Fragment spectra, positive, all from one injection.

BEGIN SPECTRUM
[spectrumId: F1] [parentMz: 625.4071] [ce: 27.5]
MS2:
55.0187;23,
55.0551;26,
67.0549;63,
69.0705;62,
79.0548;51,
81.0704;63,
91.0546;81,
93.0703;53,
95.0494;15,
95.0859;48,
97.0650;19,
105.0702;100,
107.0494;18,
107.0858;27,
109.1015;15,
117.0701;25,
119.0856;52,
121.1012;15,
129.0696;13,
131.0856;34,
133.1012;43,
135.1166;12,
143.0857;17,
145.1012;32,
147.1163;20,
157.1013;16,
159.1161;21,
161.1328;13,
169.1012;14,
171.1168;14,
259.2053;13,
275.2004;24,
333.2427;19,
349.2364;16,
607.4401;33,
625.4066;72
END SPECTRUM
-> Fragments with one fitting formula: 171.1168 C13H15+, 169.1012 C13H13+, 161.1328 C12H17+, 157.1013 C12H13+, 145.1012 C11H13+, 143.0857 C11H11+, 135.1166 C10H15+, 133.1012 C10H13+, 131.0856 C10H11+, 129.0696 C10H9+, 121.1012 C9H13+, 119.0856 C9H11+, 117.0701 C9H9+, 109.1015 C8H13+, 107.0858 C8H11+, 107.0494 C7H7O+, 105.0702 C8H9+, 97.0650 C6H9O+, 95.0859 C7H11+, 95.0494 C6H7O+, 93.0703 C7H9+, 91.0546 C7H7+, 81.0704 C6H9+, 79.0548 C6H7+.

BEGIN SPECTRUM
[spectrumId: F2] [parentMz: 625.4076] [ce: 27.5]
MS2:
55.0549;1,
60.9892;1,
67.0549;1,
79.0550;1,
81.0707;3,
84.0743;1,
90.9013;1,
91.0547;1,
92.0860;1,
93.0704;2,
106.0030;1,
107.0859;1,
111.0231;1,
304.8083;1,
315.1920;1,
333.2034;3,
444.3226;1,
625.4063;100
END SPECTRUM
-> Ion formula probably C36H58NaO7+.
Peaks:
- 625.4063: C36H58NaO7+ precursor
- 333.2034: C18H30NaO4+
- 107.0859: C8H11+
- 93.0704: C7H9+
- 91.0547: C7H7+
- 81.0707: C6H9+
- 79.0550: C6H7+
- 67.0549: C5H7+
- 55.0549: C4H7+

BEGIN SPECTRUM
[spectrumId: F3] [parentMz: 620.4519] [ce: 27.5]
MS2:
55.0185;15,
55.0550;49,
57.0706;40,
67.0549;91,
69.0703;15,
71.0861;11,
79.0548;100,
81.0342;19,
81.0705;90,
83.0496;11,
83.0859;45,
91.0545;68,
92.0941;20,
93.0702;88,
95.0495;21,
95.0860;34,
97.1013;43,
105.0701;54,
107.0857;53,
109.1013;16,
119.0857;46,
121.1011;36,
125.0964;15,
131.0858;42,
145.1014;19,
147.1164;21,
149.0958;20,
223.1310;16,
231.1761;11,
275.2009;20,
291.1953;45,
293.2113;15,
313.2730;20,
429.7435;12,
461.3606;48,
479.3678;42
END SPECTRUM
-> Ion formula probably C36H62NO7+.
Peaks:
- 313.2730: C19H37O3+
- 293.2113: C18H29O3+
- 291.1953: C18H27O3+
- 275.2009: C18H27O2+
- 149.0958: C10H13O+
- 147.1164: C11H15+
- 145.1014: C11H13+
- 131.0858: C10H11+
- 125.0964: C8H13O+
- 121.1011: C9H13+
- 119.0857: C9H11+
- 109.1013: C8H13+
- 107.0857: C8H11+
- 105.0701: C8H9+
- 97.1013: C7H13+
- 95.0860: C7H11+
- 95.0495: C6H7O+
- 93.0702: C7H9+
- 91.0545: C7H7+
- 83.0859: C6H11+
- 83.0496: C5H7O+
- 81.0705: C6H9+
- 81.0342: C5H5O+
- 79.0548: C6H7+
- 71.0861: C5H11+
- 69.0703: C5H9+
- 67.0549: C5H7+
- 57.0706: C4H9+
- 55.0550: C4H7+
- 55.0185: C3H3O+

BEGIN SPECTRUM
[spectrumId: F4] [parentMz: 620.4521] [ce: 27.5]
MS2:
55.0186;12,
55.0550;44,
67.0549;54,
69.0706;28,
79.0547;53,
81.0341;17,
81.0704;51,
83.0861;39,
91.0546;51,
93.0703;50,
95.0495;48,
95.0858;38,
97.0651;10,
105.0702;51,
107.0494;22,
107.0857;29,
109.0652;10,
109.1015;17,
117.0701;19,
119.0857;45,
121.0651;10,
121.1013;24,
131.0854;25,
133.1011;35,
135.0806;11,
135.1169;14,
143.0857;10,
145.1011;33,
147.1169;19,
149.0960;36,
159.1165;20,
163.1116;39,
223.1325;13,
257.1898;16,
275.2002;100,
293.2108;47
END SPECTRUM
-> Ion formula probably C36H62NO7+.
Peaks:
- 293.2108: C18H29O3+
- 275.2002: C18H27O2+
- 257.1898: C18H25O+
- 223.1325: C13H19O3+
- 163.1116: C11H15O+
- 159.1165: C12H15+
- 149.0960: C10H13O+
- 147.1169: C11H15+
- 145.1011: C11H13+
- 143.0857: C11H11+
- 135.1169: C10H15+
- 135.0806: C9H11O+
- 133.1011: C10H13+
- 131.0854: C10H11+
- 121.1013: C9H13+
- 121.0651: C8H9O+
- 119.0857: C9H11+
- 117.0701: C9H9+
- 109.1015: C8H13+
- 109.0652: C7H9O+
- 107.0857: C8H11+
- 107.0494: C7H7O+
- 105.0702: C8H9+
- 97.0651: C6H9O+
- 95.0858: C7H11+
- 95.0495: C6H7O+
- 93.0703: C7H9+
- 91.0546: C7H7+
- 83.0861: C6H11+
- 81.0704: C6H9+
- 81.0341: C5H5O+
- 79.0547: C6H7+
- 69.0706: C5H9+
- 67.0549: C5H7+
- 55.0550: C4H7+
- 55.0186: C3H3O+

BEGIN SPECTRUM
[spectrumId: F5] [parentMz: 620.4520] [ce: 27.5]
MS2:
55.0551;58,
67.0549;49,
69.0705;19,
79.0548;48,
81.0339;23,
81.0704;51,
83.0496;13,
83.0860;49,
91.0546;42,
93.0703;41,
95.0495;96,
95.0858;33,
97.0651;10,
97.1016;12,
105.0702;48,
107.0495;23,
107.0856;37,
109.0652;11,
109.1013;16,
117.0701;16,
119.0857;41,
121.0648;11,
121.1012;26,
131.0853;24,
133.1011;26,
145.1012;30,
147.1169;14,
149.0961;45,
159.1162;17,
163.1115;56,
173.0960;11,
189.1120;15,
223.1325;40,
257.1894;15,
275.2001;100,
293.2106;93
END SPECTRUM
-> Ion formula probably C36H62NO7+.
Peaks:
- 293.2106: C18H29O3+
- 275.2001: C18H27O2+
- 257.1894: C18H25O+
- 223.1325: C13H19O3+
- 189.1120: C9H17O4+
- 173.0960: C12H13O+
- 163.1115: C11H15O+
- 159.1162: C12H15+
- 149.0961: C10H13O+
- 147.1169: C11H15+
- 145.1012: C11H13+
- 133.1011: C10H13+
- 131.0853: C10H11+
- 121.1012: C9H13+
- 121.0648: C8H9O+
- 119.0857: C9H11+
- 117.0701: C9H9+
- 109.1013: C8H13+
- 109.0652: C7H9O+
- 107.0856: C8H11+
- 107.0495: C7H7O+
- 105.0702: C8H9+
- 97.1016: C7H13+
- 97.0651: C6H9O+
- 95.0858: C7H11+
- 95.0495: C6H7O+
- 93.0703: C7H9+
- 91.0546: C7H7+
- 83.0860: C6H11+
- 83.0496: C5H7O+
- 81.0704: C6H9+
- 81.0339: C5H5O+
- 79.0548: C6H7+
- 69.0705: C5H9+
- 67.0549: C5H7+
- 55.0551: C4H7+

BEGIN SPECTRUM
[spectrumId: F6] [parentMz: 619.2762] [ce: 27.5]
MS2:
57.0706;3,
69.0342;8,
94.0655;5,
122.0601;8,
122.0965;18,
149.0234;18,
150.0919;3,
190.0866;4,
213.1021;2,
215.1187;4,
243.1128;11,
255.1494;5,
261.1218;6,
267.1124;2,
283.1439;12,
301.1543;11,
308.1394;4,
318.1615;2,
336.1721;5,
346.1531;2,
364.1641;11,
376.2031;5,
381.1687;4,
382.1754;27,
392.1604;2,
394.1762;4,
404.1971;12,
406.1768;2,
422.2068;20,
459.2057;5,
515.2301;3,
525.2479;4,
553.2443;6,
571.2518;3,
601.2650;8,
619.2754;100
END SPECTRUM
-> Ion formula probably C33H39N4O8+. Class: Tetrapyrroles and derivatives.
Peaks:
- 619.2754: C33H39N4O8+ precursor
- 601.2650: C33H37N4O7+ (H2O lost)
- 553.2443: C32H33N4O5+ (CH6O3 lost)
- 525.2479: C30H37O8+ (C3H2N4 lost)
- 515.2301: C29H31N4O5+ (C4H8O3 lost)
- 459.2057: C31H27N2O2+ (C2H12N2O6 lost)
- 422.2068: C24H28N3O4+ (C9H11NO4 lost)
- 406.1768: C23H24N3O4+
- 404.1971: C24H26N3O3+
- 394.1762: C22H24N3O4+
- 392.1604: C22H22N3O4+
- 382.1754: C21H24N3O4+
- 376.2031: C23H26N3O2+
- 364.1641: C18H24N2O6+•
- 308.1394: C18H18N3O2+
- 301.1543: C17H21N2O3+
- 283.1439: C17H19N2O2+
- 267.1124: C16H15N2O2+
- 255.1494: C16H19N2O+
- 243.1128: C14H15N2O2+
- 215.1187: C13H15N2O+
- 213.1021: C13H13N2O+
- 190.0866: C11H12NO2+
- 150.0919: C9H12NO+
- 149.0234: C8H5O3+
- 122.0965: C8H12N+
- 122.0601: C7H8NO+
- 94.0655: C6H8N+
- 69.0342: C4H5O+
- 57.0706: C4H9+

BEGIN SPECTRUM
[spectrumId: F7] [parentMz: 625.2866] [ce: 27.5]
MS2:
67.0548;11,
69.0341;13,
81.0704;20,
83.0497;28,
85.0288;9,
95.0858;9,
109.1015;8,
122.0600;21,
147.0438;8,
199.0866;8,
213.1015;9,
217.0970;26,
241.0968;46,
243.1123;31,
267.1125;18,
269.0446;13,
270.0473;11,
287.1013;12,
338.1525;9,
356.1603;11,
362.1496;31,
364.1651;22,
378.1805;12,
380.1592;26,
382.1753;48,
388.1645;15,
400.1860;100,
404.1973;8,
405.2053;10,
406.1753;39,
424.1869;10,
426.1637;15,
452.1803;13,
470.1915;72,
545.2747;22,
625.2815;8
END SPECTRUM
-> Fragments with one fitting formula: 122.0600 C7H8NO+, 109.1015 C8H13+, 95.0858 C7H11+, 85.0288 C4H5O2+, 83.0497 C5H7O+, 81.0704 C6H9+.

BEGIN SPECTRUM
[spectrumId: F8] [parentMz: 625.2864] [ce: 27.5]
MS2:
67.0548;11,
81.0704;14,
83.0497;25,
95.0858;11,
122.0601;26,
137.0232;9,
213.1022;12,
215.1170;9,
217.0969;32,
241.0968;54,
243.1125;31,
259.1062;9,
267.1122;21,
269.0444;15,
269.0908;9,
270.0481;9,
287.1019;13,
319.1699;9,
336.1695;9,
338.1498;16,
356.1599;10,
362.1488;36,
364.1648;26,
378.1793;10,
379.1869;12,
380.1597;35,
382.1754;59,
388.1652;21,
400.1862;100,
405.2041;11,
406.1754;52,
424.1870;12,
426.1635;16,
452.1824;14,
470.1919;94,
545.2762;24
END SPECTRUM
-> Fragments with one fitting formula: 122.0601 C7H8NO+, 95.0858 C7H11+, 83.0497 C5H7O+, 81.0704 C6H9+.

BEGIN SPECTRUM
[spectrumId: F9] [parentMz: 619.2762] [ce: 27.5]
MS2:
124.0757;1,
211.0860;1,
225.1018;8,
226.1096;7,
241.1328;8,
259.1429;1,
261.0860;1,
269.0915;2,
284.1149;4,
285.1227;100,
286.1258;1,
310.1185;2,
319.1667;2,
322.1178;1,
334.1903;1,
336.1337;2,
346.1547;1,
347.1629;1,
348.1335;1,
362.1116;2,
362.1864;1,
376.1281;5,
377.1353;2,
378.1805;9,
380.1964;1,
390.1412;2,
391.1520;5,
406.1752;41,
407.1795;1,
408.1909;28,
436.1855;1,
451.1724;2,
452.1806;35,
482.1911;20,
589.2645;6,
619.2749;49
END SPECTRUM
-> C33H39N4O8+; most likely C33H38N4O8 as [M+H]+. No structure assigned.
Peaks:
- 619.2749: C33H39N4O8+ precursor
- 589.2645: C32H37N4O7+ (CH2O lost)
- 482.1911: C25H28N3O7+ (C8H11NO lost)
- 452.1806: C24H26N3O6+ (C9H13NO2 lost)
- 408.1909: C23H26N3O4+
- 406.1752: C23H24N3O4+
- 378.1805: C22H24N3O3+
- 285.1227: C16H17N2O3+
- 241.1328: C15H17N2O+
- 225.1018: C14H13N2O+

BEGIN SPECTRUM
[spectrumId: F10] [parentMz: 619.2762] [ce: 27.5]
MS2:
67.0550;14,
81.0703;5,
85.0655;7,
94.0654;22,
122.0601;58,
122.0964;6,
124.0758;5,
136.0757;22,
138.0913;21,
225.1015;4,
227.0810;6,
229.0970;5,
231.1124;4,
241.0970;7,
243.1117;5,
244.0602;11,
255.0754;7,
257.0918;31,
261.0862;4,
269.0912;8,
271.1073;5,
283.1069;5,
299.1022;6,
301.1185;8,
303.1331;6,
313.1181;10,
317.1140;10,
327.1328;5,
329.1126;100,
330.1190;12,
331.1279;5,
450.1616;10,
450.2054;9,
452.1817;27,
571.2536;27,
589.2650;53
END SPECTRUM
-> C33H39N4O8+; most likely C33H38N4O8 as [M+H]+. No structure assigned. Class: Tetrapyrroles and derivatives.
Peaks:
- 589.2650: C32H37N4O7+ (CH2O lost)
- 571.2536: C32H35N4O6+ (CH4O2 lost)
- 452.1817: C24H26N3O6+ (C9H13NO2 lost)
- 329.1126: C17H17N2O5+
- 317.1140: C16H17N2O5+
- 313.1181: C17H17N2O4+
- 301.1185: C16H17N2O4+
- 299.1022: C16H15N2O4+
- 271.1073: C15H15N2O3+
- 261.0862: C13H13N2O4+
- 257.0918: C14H13N2O3+
- 244.0602: C13H10NO4+
- 241.0970: C14H13N2O2+
- 231.1124: C13H15N2O2+
- 229.0970: C13H13N2O2+
- 227.0810: C13H11N2O2+
- 225.1015: C14H13N2O+
- 138.0913: C8H12NO+
- 136.0757: C8H10NO+
- 124.0758: C7H10NO+
- 122.0964: C8H12N+
- 122.0601: C7H8NO+
- 94.0654: C6H8N+
- 85.0655: C5H9O+
- 81.0703: C6H9+
- 67.0550: C5H7+

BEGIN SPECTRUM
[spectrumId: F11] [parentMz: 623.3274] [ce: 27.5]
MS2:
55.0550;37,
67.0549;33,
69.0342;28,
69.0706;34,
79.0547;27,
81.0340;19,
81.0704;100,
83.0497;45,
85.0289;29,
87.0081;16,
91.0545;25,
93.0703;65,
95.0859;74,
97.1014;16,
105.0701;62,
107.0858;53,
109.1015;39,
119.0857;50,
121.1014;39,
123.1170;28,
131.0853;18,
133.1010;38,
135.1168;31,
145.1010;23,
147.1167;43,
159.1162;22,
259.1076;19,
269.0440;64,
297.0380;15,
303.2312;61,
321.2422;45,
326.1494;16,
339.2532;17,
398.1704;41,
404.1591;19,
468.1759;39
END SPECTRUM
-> Candidate ion formulas, none certain: C29H51O14+ 0.82. If right, neutral C29H50O14, [M+H]+. Assuming C29H51O14+: fragment formulas: 339.2532 C20H35O4+, 321.2422 C20H33O3+, 303.2312 C20H31O2+, 269.0440 C15H9O5+, 159.1162 C12H15+, 147.1167 C11H15+, 145.1010 C11H13+, 135.1168 C10H15+, 133.1010 C10H13+, 131.0853 C10H11+, 123.1170 C9H15+, 121.1014 C9H13+, 119.0857 C9H11+, 109.1015 C8H13+, 107.0858 C8H11+, 105.0701 C8H9+, 97.1014 C7H13+, 95.0859 C7H11+, 93.0703 C7H9+, 91.0545 C7H7+, 87.0081 C3H3O3+, 85.0289 C4H5O2+, 83.0497 C5H7O+, 81.0704 C6H9+, 81.0340 C5H5O+, 79.0547 C6H7+, 69.0706 C5H9+, 69.0342 C4H5O+, 67.0549 C5H7+, 55.0550 C4H7+.

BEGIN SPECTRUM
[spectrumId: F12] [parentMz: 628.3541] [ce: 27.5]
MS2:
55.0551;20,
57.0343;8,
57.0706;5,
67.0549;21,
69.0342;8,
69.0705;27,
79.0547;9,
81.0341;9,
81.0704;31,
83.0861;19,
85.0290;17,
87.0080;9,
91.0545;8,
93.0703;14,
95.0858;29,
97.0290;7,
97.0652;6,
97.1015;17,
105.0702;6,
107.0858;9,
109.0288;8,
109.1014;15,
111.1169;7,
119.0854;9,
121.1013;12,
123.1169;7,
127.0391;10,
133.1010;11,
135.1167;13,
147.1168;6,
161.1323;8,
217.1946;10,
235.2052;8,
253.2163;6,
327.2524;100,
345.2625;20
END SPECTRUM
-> Fragments with one fitting formula: 161.1323 C12H17+, 147.1168 C11H15+, 135.1167 C10H15+, 133.1010 C10H13+, 127.0391 C6H7O3+, 123.1169 C9H15+, 121.1013 C9H13+, 119.0854 C9H11+, 111.1169 C8H15+, 109.1014 C8H13+, 109.0288 C6H5O2+, 107.0858 C8H11+, 105.0702 C8H9+, 97.1015 C7H13+, 97.0652 C6H9O+, 97.0290 C5H5O2+, 95.0858 C7H11+, 93.0703 C7H9+, 91.0545 C7H7+, 87.0080 C3H3O3+, 85.0290 C4H5O2+, 83.0861 C6H11+, 81.0704 C6H9+, 79.0547 C6H7+.

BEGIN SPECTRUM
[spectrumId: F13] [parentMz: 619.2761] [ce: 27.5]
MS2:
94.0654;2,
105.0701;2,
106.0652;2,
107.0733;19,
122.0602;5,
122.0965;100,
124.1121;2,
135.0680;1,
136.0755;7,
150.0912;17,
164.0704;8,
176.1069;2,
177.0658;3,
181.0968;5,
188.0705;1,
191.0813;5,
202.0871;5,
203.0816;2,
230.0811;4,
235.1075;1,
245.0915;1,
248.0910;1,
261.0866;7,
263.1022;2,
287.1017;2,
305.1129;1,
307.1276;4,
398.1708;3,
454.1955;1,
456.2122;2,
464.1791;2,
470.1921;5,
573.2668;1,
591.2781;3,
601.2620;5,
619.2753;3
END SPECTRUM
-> C33H39N4O8+; most likely C33H38N4O8 as [M+H]+. No structure assigned.
Peaks:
- 619.2753: C33H39N4O8+ precursor
- 470.1921: C24H28N3O7+ (C9H11NO lost)
- 261.0866: C13H13N2O4+
- 230.0811: C13H12NO3+
- 202.0871: C12H12NO2+
- 191.0813: C10H11N2O2+
- 181.0968: C9H13N2O2+
- 164.0704: C9H10NO2+
- 150.0912: C9H12NO+
- 136.0755: C8H10NO+
- 122.0965: C8H12N+
- 122.0602: C7H8NO+
- 107.0733: C7H9N+•

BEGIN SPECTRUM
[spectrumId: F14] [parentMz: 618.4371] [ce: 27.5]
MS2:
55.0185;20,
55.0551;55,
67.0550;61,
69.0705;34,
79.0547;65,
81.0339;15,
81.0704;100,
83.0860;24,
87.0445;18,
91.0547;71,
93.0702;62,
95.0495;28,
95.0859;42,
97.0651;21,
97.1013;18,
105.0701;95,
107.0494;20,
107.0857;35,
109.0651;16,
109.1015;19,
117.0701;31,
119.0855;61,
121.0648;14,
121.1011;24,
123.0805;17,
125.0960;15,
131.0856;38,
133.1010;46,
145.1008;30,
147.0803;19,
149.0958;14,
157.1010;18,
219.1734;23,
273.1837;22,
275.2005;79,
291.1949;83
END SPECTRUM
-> C36H60NO7+; most likely C36H56O7 as [M+NH4]+. No structure assigned.
Peaks:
- 291.1949: C18H27O3+
- 275.2005: C18H27O2+
- 157.1010: C12H13+
- 149.0958: C10H13O+
- 147.0803: C10H11O+
- 145.1008: C11H13+
- 133.1010: C10H13+
- 131.0856: C10H11+
- 125.0960: C8H13O+
- 123.0805: C8H11O+
- 121.1011: C9H13+
- 121.0648: C8H9O+
- 119.0855: C9H11+
- 117.0701: C9H9+
- 109.1015: C8H13+
- 109.0651: C7H9O+
- 107.0857: C8H11+
- 107.0494: C7H7O+
- 105.0701: C8H9+
- 97.1013: C7H13+
- 97.0651: C6H9O+
- 95.0859: C7H11+
- 95.0495: C6H7O+
- 93.0702: C7H9+
- 91.0547: C7H7+
- 87.0445: C4H7O2+
- 83.0860: C6H11+
- 81.0704: C6H9+
- 81.0339: C5H5O+
- 79.0547: C6H7+
- 69.0705: C5H9+
- 67.0550: C5H7+
- 55.0551: C4H7+
- 55.0185: C3H3O+

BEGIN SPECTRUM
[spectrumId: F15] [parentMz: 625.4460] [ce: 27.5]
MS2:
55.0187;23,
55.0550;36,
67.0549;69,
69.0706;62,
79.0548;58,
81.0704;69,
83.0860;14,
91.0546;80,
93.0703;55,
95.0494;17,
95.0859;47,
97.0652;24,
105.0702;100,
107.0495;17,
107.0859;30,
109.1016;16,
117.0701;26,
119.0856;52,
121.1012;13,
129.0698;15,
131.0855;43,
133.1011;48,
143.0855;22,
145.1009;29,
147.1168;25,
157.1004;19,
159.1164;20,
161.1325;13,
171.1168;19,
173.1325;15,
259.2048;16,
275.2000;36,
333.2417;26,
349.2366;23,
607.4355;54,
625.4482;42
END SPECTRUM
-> Ion formula probably C39H61O6+.
Peaks:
- 625.4482: C39H61O6+ precursor
- 607.4355: C39H59O5+ (H2O lost)
- 349.2366: C21H33O4+
- 333.2417: C21H33O3+
- 275.2000: C18H27O2+
- 173.1325: C13H17+
- 171.1168: C13H15+
- 161.1325: C12H17+
- 159.1164: C12H15+
- 157.1004: C12H13+
- 147.1168: C11H15+
- 145.1009: C11H13+
- 143.0855: C11H11+
- 133.1011: C10H13+
- 131.0855: C10H11+
- 129.0698: C10H9+
- 121.1012: C9H13+
- 119.0856: C9H11+
- 117.0701: C9H9+
- 109.1016: C8H13+
- 107.0859: C8H11+
- 107.0495: C7H7O+
- 105.0702: C8H9+
- 97.0652: C6H9O+
- 95.0859: C7H11+
- 95.0494: C6H7O+
- 93.0703: C7H9+
- 91.0546: C7H7+
- 83.0860: C6H11+
- 81.0704: C6H9+
- 79.0548: C6H7+
- 69.0706: C5H9+
- 67.0549: C5H7+
- 55.0550: C4H7+
- 55.0187: C3H3O+

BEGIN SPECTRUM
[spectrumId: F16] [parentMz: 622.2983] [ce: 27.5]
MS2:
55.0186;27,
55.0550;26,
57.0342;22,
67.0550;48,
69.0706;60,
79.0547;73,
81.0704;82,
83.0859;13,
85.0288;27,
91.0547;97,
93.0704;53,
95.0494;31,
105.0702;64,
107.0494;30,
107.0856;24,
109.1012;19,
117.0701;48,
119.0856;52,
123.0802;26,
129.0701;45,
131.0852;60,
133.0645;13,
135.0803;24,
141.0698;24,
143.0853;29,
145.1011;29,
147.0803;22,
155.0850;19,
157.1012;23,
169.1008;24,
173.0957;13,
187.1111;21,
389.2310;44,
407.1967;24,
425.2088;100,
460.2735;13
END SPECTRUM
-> Candidate ion formulas, none certain: C33H45NNaO9+ 0.22. Fragments with one fitting formula: 169.1008 C13H13+, 157.1012 C12H13+, 145.1011 C11H13+, 143.0853 C11H11+, 141.0698 C11H9+, 135.0803 C9H11O+, 133.0645 C9H9O+, 131.0852 C10H11+, 129.0701 C10H9+, 123.0802 C8H11O+, 119.0856 C9H11+, 117.0701 C9H9+, 109.1012 C8H13+, 107.0856 C8H11+, 107.0494 C7H7O+, 105.0702 C8H9+, 95.0494 C6H7O+, 93.0704 C7H9+, 91.0547 C7H7+, 85.0288 C4H5O2+, 83.0859 C6H11+, 81.0704 C6H9+, 79.0547 C6H7+.

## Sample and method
Species named by the depositors: Alsophila spinulosa
Acquired on: Q Exactive
Data set: Reference metabolome of Alsophila spinulosa, several tissues, redundant spectra removed
